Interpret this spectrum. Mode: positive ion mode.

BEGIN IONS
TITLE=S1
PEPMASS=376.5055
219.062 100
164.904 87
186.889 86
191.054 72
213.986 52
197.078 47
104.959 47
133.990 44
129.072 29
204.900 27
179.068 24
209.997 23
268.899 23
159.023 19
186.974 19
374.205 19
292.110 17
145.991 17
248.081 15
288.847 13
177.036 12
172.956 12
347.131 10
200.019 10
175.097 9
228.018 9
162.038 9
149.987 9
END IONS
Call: Reads as inorganic or metal-containing ion. A better scan would help confirm this. Confidence 0.78. Retention 0.2 min.

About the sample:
Organism: Paenibacillus
Acquired on: impact HD
Preparation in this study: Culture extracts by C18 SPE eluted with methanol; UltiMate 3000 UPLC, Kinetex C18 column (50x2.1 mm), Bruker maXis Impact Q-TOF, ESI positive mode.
Medium: BHI
Material: bacterial culture extract
Time: 48 h
Study: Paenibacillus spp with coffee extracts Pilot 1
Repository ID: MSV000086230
